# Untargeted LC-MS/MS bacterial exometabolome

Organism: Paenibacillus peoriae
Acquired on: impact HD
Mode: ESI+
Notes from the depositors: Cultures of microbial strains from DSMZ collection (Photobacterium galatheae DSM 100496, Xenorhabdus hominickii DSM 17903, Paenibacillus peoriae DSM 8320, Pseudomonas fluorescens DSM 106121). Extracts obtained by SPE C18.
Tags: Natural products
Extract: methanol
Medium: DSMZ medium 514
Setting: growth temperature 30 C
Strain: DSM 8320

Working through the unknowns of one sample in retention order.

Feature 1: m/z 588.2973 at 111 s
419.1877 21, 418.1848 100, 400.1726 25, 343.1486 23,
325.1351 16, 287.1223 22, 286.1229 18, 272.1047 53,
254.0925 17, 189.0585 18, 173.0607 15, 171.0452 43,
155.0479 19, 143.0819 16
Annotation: No confident match or formula.

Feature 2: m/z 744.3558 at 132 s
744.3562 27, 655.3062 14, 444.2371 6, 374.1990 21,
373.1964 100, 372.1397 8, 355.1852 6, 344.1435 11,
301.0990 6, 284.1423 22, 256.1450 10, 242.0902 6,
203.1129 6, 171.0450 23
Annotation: No annotation.

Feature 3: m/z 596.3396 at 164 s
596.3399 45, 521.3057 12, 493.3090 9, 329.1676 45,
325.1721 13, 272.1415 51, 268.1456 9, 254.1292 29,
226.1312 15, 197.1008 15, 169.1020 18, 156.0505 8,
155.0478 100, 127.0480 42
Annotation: Neutral losses: C2H5NO2 to 521.3057. By mass alone: 169.1020 C13H13+.

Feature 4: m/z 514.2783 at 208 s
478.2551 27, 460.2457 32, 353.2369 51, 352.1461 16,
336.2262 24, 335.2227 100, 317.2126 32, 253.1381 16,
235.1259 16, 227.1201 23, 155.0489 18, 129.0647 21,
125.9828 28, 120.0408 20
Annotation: Neutral losses: 2 H2O to 478.2551, 3 H2O to 460.2457.

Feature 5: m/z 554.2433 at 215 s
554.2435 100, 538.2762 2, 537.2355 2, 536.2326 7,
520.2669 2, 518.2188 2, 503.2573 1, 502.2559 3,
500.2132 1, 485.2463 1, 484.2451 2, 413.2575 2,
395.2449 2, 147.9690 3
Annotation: Neutral losses: H2O to 536.2326, 2 H2O to 518.2188.

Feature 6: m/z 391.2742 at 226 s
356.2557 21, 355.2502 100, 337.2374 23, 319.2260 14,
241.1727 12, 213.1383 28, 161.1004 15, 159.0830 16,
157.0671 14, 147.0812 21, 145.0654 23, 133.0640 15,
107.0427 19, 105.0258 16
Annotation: Neutral losses: 2 H2O to 355.2502.

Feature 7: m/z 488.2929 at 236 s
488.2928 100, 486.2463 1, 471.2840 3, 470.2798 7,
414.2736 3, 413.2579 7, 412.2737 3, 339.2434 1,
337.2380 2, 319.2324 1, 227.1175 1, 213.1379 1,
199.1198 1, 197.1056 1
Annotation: Neutral losses: H2O to 470.2798, C2H5NO2 to 413.2579. Candidate ion formulas, none certain: C30H38N3O3+ 0.60. Top candidate: [M+H]+ of C30H37N3O3. Assuming C30H38N3O3+: fragment formulas: 470.2798 C30H36N3O2+, 413.2579 C28H33N2O+, 412.2737 C28H34N3+, 339.2434 C22H31N2O+, 227.1175 C14H15N2O+, 213.1379 C14H17N2+, 197.1056 C13H13N2+.

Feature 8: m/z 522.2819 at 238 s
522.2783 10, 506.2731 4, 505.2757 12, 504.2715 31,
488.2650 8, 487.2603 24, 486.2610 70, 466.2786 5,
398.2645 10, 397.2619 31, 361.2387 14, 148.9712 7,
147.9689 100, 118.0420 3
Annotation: Neutral losses: H2O to 504.2715, 2 H2O to 486.2610.

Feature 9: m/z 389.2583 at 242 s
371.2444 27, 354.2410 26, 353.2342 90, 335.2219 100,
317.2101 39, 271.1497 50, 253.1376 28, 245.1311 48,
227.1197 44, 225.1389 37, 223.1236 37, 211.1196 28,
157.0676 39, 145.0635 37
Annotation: Neutral losses: H2O to 371.2444, 2 H2O to 353.2342.

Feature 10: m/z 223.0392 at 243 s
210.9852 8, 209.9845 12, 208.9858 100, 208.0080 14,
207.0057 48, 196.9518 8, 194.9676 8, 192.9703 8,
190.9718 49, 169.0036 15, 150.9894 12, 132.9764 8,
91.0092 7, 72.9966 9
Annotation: Likely inorganic or metal-containing ion.

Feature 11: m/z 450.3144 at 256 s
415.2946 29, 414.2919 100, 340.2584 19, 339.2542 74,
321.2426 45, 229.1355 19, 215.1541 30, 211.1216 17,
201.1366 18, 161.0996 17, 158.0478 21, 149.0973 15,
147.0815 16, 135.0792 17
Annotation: Neutral losses: 2 H2O to 414.2919. By mass alone: 149.0973 C10H13O+.

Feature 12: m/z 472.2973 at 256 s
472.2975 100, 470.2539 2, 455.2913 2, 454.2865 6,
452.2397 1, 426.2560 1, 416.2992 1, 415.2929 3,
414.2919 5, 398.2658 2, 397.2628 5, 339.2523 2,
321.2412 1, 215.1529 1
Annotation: Neutral losses: H2O to 454.2865, C2H6O to 426.2560, C2H5NO2 to 397.2628.

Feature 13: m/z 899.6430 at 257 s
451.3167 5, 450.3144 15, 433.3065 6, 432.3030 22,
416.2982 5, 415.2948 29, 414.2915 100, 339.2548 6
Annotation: Ion formula probably C52H87N2O10+. This ion alone may not settle the call.
Annotated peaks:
m/z 339.2548 C20H35O4+
m/z 450.3144 C33H40N+

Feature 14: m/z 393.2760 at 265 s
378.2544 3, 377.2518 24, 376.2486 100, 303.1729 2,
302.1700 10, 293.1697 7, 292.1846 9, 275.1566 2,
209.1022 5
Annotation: Neutral losses: NH3 to 376.2486. Candidate ion formulas, none certain: C22H37N2O4+ 0.80.

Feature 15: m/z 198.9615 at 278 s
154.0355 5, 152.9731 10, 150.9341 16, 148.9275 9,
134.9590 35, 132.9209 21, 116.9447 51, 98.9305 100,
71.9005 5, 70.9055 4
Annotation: Likely inorganic or metal-containing ion.

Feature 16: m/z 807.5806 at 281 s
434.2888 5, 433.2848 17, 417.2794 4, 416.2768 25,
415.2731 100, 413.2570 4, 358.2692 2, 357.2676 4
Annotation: Ion formula probably C48H80NaO8+.

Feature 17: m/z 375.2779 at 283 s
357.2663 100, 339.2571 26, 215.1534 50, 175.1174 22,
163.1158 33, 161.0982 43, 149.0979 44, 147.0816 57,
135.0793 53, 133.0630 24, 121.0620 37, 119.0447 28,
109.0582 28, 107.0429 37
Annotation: Neutral losses: H2O to 357.2663, 2 H2O to 339.2571. Candidate ion formulas, none certain: C21H35N4O2+ 0.09.

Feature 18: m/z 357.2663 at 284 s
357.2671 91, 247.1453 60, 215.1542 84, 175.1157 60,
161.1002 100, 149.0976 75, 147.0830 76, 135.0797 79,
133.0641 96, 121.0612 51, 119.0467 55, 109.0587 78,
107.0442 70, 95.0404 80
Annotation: No confident match or formula.

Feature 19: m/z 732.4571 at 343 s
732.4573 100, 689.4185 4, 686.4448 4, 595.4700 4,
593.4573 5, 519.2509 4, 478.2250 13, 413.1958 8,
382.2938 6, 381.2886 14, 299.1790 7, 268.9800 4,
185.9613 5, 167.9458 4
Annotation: A weak lead: PE 34:5, C39H68NO8P, [M+Na]+.
Annotated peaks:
m/z 167.9458 C3NNaO4P+
m/z 268.9800 C8H7NaO7P+
m/z 519.2509 C26H41NaO7P+
m/z 595.4700 C37H64NaO4+ (loss of C2H4NO4P)
m/z 689.4185 C37H63NaO8P+ (loss of C2H5N)
m/z 732.4573 precursor

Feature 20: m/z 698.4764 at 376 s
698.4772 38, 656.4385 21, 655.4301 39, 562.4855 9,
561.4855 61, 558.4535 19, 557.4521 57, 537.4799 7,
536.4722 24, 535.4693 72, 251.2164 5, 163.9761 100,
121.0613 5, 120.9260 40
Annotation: Ion formula probably C36H70NNaO8P+.
Annotated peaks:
m/z 121.0613 C6H10NaO+
m/z 557.4521 C34H62NaO4+ (loss of C2H8NO4P)
m/z 561.4855 C34H66NaO4+ (loss of C2H4NO4P)
m/z 655.4301 C34H65NaO8P+ (loss of C2H5N)
m/z 698.4772 precursor

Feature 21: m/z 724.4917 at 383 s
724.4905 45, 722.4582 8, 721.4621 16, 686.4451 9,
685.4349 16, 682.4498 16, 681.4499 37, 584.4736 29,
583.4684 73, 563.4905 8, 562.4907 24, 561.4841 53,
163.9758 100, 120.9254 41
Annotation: Ion formula probably C38H72NNaO8P+.
Annotated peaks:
m/z 583.4684 C36H64NaO4+ (loss of C2H8NO4P)
m/z 681.4499 C36H67NaO8P+ (loss of C2H5N)
m/z 724.4905 precursor

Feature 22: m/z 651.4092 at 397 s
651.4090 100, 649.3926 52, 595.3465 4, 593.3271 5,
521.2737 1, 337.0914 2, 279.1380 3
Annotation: Candidate ion formulas, none certain: C36H59O10+ 0.11.

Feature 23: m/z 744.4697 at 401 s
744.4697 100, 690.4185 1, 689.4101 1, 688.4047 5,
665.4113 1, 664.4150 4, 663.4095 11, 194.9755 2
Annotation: Neutral losses: C4H8 to 688.4047. Candidate ion formulas, none certain: C35H71NO13P+ 0.14; C42H66NO10+ 0.09.

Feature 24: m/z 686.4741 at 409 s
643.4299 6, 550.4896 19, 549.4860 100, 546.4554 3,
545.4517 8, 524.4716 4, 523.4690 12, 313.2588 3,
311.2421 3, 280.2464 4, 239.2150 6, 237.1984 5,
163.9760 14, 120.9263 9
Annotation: Ion formula probably C35H70NNaO8P+.
Annotated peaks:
m/z 545.4517 C33H62NaO4+ (loss of C2H8NO4P)
m/z 549.4860 C33H66NaO4+ (loss of C2H4NO4P)
m/z 643.4299 C33H65NaO8P+ (loss of C2H5N)

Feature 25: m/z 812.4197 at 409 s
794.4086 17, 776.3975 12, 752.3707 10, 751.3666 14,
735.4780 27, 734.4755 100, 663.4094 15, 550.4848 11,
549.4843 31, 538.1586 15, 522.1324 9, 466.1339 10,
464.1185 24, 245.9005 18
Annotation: Neutral losses: H2O to 794.4086, 2 H2O to 776.3975.

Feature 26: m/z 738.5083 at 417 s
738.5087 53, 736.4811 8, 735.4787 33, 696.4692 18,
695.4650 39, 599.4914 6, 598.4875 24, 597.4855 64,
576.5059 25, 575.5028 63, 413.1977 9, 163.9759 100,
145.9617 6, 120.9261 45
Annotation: Ion formula probably C41H73NO8P+.

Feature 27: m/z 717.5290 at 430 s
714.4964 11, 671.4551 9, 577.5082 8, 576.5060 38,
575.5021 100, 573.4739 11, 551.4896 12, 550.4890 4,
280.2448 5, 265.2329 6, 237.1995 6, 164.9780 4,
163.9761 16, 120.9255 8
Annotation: Likely the lipid PE 34:2 (C39H74NO8P, [M+H]+). What was isolated is the M+1 isotope of that ion.

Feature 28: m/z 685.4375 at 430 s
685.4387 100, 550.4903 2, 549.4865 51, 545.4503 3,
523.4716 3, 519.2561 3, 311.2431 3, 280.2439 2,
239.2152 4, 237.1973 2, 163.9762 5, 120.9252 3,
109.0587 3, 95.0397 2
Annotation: Ion formula probably C42H63NaO4P+. This ion alone may not settle the call.

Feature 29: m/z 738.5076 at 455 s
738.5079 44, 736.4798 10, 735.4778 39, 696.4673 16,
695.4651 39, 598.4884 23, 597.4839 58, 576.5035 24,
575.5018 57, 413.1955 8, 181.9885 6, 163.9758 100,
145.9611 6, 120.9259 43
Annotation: A weak lead: PE 36:5, C41H72NO8P, [M+H]+.
Annotated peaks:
m/z 163.9758 C3H3NO5P+
m/z 575.5018 C37H67O4+ (loss of C4H6NO4P)
m/z 695.4651 C39H68O8P+ (loss of C2H5N)
m/z 738.5079 precursor
